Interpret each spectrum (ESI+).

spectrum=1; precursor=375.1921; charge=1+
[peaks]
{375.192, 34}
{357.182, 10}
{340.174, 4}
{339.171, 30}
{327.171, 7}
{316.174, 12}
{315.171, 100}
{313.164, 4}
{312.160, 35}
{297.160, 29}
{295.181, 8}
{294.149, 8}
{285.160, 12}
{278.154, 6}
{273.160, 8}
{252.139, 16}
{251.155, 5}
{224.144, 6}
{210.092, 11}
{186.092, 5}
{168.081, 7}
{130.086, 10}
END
C20H27N2O5+; most likely C20H26N2O5 as [M+H]+. No structure assigned. Estimated probability 0.85. Elutes at 2.1 min.
Annotated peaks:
- 130.086 C6H12NO2+
- 168.081 C12H10N+
- 186.092 C12H12NO+
- 210.092 C14H12NO+
- 224.144 C16H18N+
- 251.155 C17H19N2+
- 252.139 C17H18NO+
- 273.160 C16H21N2O2+
- 278.154 C19H20NO+
- 285.160 C17H21N2O2+
- 294.149 C19H20NO2+
- 295.181 C19H23N2O+
- 297.160 C18H21N2O2+
- 312.160 C19H22NO3+
- 315.171 C18H23N2O3+
- 327.171 C19H23N2O3+
- 339.171 C20H23N2O3+
- 357.182 C20H25N2O4+
- 375.192 precursor

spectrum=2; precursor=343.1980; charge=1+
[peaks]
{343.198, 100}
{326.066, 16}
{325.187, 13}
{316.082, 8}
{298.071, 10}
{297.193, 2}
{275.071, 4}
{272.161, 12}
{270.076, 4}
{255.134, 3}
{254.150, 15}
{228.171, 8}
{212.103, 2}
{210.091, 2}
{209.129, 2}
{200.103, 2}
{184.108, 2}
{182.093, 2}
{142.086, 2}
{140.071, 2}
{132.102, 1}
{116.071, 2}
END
Tentative composition C15H27N4O5+. A better scan would help confirm this. Estimated probability 0.86. Elutes at 2.1 min.
Annotated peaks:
- 116.071 C5H10NO2+
- 132.102 C6H14NO2+
- 140.071 C7H10NO2+
- 142.086 C7H12NO2+
- 182.093 C8H12N3O2+
- 184.108 C8H14N3O2+
- 200.103 C8H14N3O3+
- 209.129 C11H17N2O2+
- 210.091 C14H12NO+
- 212.103 C9H14N3O3+
- 228.171 C11H22N3O2+
- 254.150 C12H20N3O3+
- 255.134 C12H19N2O4+
- 272.161 C12H22N3O4+
- 297.193 C14H25N4O3+
- 325.187 C15H25N4O4+
- 343.198 precursor

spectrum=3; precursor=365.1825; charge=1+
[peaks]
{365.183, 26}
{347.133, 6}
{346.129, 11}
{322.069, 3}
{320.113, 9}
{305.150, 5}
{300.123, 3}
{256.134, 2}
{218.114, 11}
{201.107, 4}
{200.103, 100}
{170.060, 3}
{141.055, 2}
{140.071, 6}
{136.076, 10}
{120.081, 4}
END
Tentative composition C17H25N4O5+. Estimated probability 0.72. Elutes at 2.2 min.
Annotated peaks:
- 136.076 C8H10NO+
- 140.071 C7H10NO2+
- 200.103 C8H14N3O3+
- 218.114 C8H16N3O4+
- 305.150 C16H21N2O4+
- 365.183 precursor

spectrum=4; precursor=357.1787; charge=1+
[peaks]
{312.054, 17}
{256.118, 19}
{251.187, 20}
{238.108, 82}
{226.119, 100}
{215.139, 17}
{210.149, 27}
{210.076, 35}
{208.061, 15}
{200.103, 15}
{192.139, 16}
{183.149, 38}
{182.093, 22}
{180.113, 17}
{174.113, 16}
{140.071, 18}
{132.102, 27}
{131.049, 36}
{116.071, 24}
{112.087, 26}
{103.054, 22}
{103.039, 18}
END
Fragments with one fitting formula: 174.113 C8H16NO3+, 140.071 C7H10NO2+, 132.102 C6H14NO2+, 116.071 C5H10NO2+, 112.087 C5H10N3+, 103.054 C8H7+, 103.039 C4H7O3+. Elutes at 2.2 min.

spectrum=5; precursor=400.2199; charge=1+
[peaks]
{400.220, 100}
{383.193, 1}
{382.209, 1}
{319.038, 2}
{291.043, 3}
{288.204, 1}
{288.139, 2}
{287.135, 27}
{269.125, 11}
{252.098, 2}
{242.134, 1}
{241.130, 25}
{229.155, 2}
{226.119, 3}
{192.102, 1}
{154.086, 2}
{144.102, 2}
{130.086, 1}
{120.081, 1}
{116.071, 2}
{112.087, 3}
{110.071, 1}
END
Candidate ion formulas, none certain: C17H30N5O6+ 0.65. The first would be C17H29N5O6 as [M+H]+. Under C17H30N5O6+: fragments: 288.204 C12H26N5O3+, 287.135 C11H19N4O5+, 269.125 C11H17N4O4+, 252.098 C11H14N3O4+, 241.130 C10H17N4O3+, 229.155 C11H21N2O3+, 226.119 C10H16N3O3+, 192.102 C11H14NO2+, 154.086 C8H12NO2+, 144.102 C7H14NO2+, 116.071 C5H10NO2+, 112.087 C5H10N3+, 110.071 C5H8N3+. Elutes at 2.2 min.

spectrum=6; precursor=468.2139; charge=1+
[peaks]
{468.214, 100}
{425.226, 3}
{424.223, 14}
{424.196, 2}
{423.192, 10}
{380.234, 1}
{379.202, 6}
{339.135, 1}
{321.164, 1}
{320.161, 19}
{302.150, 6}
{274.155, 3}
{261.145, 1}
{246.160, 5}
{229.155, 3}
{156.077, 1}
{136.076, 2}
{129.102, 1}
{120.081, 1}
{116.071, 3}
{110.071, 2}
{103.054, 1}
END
Precursor loses CH3NO to 423.192. Fragments with one fitting formula: 156.077 C6H10N3O2+, 136.076 C8H10NO+, 129.102 C6H13N2O+, 116.071 C5H10NO2+, 110.071 C5H8N3+, 103.054 C8H7+. Elutes at 2.2 min.

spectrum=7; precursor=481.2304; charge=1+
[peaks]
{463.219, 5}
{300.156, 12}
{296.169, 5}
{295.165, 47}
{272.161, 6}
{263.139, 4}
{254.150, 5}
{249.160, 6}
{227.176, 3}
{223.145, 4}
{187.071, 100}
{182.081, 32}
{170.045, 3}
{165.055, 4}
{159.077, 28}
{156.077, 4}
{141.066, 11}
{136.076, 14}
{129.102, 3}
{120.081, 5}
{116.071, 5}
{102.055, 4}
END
Tentative composition C22H33N4O8+. Estimated probability 0.63. Elutes at 2.2 min.
Annotated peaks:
- 102.055 C4H8NO2+
- 116.071 C5H10NO2+
- 136.076 C8H10NO+
- 141.066 C6H9N2O2+
- 159.077 C6H11N2O3+
- 165.055 C9H9O3+
- 182.081 C9H12NO3+
- 187.071 C7H11N2O4+
- 249.160 C14H21N2O2+
- 254.150 C12H20N3O3+
- 272.161 C12H22N3O4+
- 295.165 C15H23N2O4+
- 300.156 C13H22N3O5+
- 463.219 C22H31N4O7+

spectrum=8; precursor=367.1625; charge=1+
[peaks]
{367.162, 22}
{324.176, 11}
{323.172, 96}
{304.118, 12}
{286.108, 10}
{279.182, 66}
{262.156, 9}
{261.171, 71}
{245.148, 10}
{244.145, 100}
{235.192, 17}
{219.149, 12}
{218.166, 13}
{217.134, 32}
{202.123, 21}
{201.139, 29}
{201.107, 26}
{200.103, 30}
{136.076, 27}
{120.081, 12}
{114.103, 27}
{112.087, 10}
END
Tentative composition C19H24N2NaO4+. Another ion of the same compound would help confirm this. Elutes at 2.2 min.

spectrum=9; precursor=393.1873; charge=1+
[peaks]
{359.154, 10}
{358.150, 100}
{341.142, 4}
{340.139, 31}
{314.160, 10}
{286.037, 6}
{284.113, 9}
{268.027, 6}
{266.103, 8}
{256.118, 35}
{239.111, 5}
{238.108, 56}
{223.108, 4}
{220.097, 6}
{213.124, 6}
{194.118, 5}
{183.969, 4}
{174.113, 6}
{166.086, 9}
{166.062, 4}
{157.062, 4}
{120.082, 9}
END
Tentative composition C16H29N2O9+. Another ion of the same compound would help confirm this. Estimated probability 0.70. Elutes at 2.2 min.
Annotated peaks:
- 166.086 C9H12NO2+
- 174.113 C8H16NO3+
- 194.118 C11H16NO2+
- 213.124 C10H17N2O3+
- 256.118 C12H18NO5+
- 266.103 C13H16NO5+
- 284.113 C13H18NO6+
- 314.160 C15H24NO6+
- 340.139 C16H22NO7+
- 358.150 C16H24NO8+

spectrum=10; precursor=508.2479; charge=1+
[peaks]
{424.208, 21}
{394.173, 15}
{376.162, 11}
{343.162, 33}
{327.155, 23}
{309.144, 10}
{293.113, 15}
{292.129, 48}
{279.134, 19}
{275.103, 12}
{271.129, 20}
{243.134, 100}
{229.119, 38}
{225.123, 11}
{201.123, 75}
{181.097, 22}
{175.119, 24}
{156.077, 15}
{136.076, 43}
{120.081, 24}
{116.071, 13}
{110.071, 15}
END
Fragments with one fitting formula: 156.077 C6H10N3O2+, 136.076 C8H10NO+, 116.071 C5H10NO2+, 110.071 C5H8N3+. Elutes at 2.2 min.

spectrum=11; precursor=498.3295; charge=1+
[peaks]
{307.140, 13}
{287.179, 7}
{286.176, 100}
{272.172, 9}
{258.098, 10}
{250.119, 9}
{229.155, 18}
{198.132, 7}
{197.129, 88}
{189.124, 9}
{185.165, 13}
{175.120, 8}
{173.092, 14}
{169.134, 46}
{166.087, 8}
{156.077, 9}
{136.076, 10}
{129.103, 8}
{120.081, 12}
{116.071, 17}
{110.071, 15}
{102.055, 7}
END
Fragments with one fitting formula: 173.092 C7H13N2O3+, 169.134 C9H17N2O+, 166.087 C9H12NO2+, 156.077 C6H10N3O2+, 136.076 C8H10NO+, 129.103 C6H13N2O+, 116.071 C5H10NO2+, 110.071 C5H8N3+, 102.055 C4H8NO2+. Elutes at 2.2 min.

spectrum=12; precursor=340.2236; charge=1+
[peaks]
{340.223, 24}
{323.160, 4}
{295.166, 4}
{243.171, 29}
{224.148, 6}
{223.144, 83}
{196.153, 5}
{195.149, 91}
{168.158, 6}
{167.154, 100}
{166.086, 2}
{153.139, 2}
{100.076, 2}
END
Tentative composition C17H30N3O4+. Estimated probability 0.78. Elutes at 2.2 min.
Annotated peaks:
- 167.154 C10H19N2+
- 195.149 C11H19N2O+
- 223.144 C12H19N2O2+
- 243.171 C12H23N2O3+
- 340.223 precursor

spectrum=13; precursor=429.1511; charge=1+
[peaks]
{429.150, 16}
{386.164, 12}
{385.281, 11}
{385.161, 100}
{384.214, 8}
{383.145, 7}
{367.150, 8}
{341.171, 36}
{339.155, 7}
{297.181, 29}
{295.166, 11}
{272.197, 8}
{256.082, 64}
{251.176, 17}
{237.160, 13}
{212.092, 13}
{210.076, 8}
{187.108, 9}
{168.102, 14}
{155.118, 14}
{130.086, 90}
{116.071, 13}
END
Candidate ion formulas, none certain: C18H25N2O10+ 0.41. Precursor loses CO2 to 385.161. Fragments with one fitting formula: 168.102 C9H14NO2+, 155.118 C8H15N2O+, 130.086 C6H12NO2+, 116.071 C5H10NO2+. Elutes at 2.2 min.

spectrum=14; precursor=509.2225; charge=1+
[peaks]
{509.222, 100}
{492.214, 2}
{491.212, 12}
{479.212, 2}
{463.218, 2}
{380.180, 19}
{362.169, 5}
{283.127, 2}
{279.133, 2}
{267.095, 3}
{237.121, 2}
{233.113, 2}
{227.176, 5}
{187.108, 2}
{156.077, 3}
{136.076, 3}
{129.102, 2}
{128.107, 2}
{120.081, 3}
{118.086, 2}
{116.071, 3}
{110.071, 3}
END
C21H34N4NaO9+; most likely C21H34N4O9 as [M+Na]+. No structure assigned. Estimated probability 0.80. Elutes at 2.3 min.
Annotated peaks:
- 110.071 C5H8N3+
- 116.071 C5H10NO2+
- 118.086 C5H12NO2+
- 128.107 C7H14NO+
- 129.102 C6H13N2O+
- 136.076 C8H10NO+
- 156.077 C6H10N3O2+
- 187.108 C8H15N2O3+
- 227.176 C12H23N2O2+
- 233.113 C9H17N2O5+
- 237.121 C10H18N2NaO3+
- 267.095 C10H16N2NaO5+
- 283.127 C11H20N2NaO5+
- 362.169 C16H25N3NaO5+
- 380.180 C16H27N3NaO6+
- 463.218 C20H32N4NaO7+
- 479.212 C20H32N4NaO8+
- 491.212 C21H32N4NaO8+
- 509.222 precursor

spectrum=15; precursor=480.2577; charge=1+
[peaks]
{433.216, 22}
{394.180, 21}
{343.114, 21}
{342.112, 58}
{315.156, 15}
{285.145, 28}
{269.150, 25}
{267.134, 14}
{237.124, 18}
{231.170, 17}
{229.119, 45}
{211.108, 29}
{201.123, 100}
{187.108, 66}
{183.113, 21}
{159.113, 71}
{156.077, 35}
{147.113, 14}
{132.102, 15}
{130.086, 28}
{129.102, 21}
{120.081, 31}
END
Fragments with one fitting formula: 159.113 C7H15N2O2+, 156.077 C6H10N3O2+, 147.113 C6H15N2O2+, 132.102 C6H14NO2+, 130.086 C6H12NO2+, 129.102 C6H13N2O+. Elutes at 2.3 min.

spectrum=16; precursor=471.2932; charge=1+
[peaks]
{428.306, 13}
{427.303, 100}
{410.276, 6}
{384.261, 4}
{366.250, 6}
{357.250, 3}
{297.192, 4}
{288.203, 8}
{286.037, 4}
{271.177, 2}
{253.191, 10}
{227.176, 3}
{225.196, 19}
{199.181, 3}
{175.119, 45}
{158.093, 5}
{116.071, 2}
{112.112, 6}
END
Precursor loses CO2 to 427.303. Fragments with one fitting formula: 158.093 C6H12N3O2+, 112.112 C7H14N+. Elutes at 2.3 min.

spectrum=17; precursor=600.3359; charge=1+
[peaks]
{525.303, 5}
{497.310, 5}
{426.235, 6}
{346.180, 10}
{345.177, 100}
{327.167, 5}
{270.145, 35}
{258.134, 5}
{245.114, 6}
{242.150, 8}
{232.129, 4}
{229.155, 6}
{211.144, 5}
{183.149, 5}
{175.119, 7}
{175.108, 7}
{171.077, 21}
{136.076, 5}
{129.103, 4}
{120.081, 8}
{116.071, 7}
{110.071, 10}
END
C26H46N7O9+; most likely C26H45N7O9 as [M+H]+. No structure assigned. Estimated probability 0.77. Elutes at 2.3 min.
Annotated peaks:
- 110.071 C5H8N3+
- 116.071 C5H10NO2+
- 129.103 C6H13N2O+
- 136.076 C8H10NO+
- 171.077 C7H11N2O3+
- 175.108 C7H15N2O3+
- 175.119 C6H15N4O2+
- 183.149 C10H19N2O+
- 211.144 C11H19N2O2+
- 229.155 C11H21N2O3+
- 232.129 C9H18N3O4+
- 242.150 C11H20N3O3+
- 245.114 C10H17N2O5+
- 270.145 C12H20N3O4+
- 327.167 C14H23N4O5+
- 345.177 C14H25N4O6+
- 426.235 C19H32N5O6+
- 525.303 C24H41N6O7+

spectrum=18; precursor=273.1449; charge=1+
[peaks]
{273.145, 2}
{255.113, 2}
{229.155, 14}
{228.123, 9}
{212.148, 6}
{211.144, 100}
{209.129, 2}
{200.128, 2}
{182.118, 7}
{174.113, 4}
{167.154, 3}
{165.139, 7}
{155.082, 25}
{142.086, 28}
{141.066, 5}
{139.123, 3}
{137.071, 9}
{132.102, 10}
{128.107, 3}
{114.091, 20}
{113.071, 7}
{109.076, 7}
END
C12H21N2O5+; most likely C12H20N2O5 as [M+H]+. No structure assigned. Likely class: Carboxylic acids and derivatives. Estimated probability 0.74. Elutes at 2.3 min.
Annotated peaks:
- 109.076 C6H9N2+
- 113.071 C5H9N2O+
- 114.091 C6H12NO+
- 132.102 C6H14NO2+
- 137.071 C7H9N2O+
- 141.066 C6H9N2O2+
- 142.086 C7H12NO2+
- 155.082 C7H11N2O2+
- 165.139 C10H17N2+
- 174.113 C8H16NO3+
- 182.118 C10H16NO2+
- 211.144 C11H19N2O2+
- 228.123 C11H18NO4+
- 229.155 C11H21N2O3+
- 273.145 precursor

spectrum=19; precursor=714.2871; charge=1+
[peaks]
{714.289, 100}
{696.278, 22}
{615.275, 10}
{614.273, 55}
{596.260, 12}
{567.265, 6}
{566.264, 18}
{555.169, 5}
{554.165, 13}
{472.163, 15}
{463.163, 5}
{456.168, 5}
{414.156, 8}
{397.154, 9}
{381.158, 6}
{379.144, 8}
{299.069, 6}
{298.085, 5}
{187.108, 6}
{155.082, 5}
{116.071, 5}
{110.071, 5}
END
Candidate ion formulas, none certain: C28H44N9O11S+ 0.13. Precursor loses H2O to 696.278. Fragments with one fitting formula: 155.082 C7H11N2O2+, 116.071 C5H10NO2+, 110.071 C5H8N3+. Elutes at 2.3 min.

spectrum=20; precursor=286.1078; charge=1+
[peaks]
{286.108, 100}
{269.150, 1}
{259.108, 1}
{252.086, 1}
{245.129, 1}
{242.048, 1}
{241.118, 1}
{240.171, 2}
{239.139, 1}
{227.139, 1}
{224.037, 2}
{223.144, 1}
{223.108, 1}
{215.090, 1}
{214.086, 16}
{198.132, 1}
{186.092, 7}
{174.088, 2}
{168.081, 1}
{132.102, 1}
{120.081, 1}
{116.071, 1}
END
Tentative composition C16H16NO4+. Estimated probability 0.51. Elutes at 2.3 min.
Annotated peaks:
- 116.071 C5H10NO2+
- 168.081 C12H10N+
- 186.092 C12H12NO+
- 214.086 C13H12NO2+
- 286.108 precursor

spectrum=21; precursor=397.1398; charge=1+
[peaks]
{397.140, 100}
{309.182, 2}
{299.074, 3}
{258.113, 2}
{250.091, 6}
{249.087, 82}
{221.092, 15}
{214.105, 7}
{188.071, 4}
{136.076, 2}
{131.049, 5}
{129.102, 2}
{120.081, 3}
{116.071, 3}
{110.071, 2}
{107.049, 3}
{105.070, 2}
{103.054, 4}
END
Candidate ion formulas, none certain: C21H21N2O6+ 0.12. Fragments with one fitting formula: 103.054 C8H7+. Elutes at 2.4 min.

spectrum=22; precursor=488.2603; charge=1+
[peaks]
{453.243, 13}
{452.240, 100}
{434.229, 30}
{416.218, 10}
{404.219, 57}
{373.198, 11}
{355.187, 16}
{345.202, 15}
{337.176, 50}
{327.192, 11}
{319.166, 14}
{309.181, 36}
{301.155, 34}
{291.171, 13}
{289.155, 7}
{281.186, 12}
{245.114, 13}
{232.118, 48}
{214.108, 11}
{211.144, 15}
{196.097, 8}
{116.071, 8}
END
Tentative composition C22H38N3O9+. Estimated probability 0.53. Elutes at 2.4 min.
Annotated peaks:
- 116.071 C5H10NO2+
- 196.097 C10H14NO3+
- 211.144 C11H19N2O2+
- 214.108 C10H16NO4+
- 232.118 C10H18NO5+
- 245.114 C10H17N2O5+
- 281.186 C15H25N2O3+
- 291.171 C16H23N2O3+
- 309.181 C16H25N2O4+
- 327.192 C16H27N2O5+
- 337.176 C17H25N2O5+
- 345.202 C16H29N2O6+
- 355.187 C17H27N2O6+
- 373.198 C17H29N2O7+
- 404.219 C21H30N3O5+
- 416.218 C22H30N3O5+
- 434.229 C22H32N3O6+
- 452.240 C22H34N3O7+

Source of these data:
Source: Streptomyces sp. BK447
MS platform: Q Exactive
Extract: methanol-water (1:1)
Material: culture supernatant
Strain: Streptomyces sp. BK447
Method: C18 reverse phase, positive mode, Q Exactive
Medium: R2A
Project: Populus trees 153 microbial isolates
Accession: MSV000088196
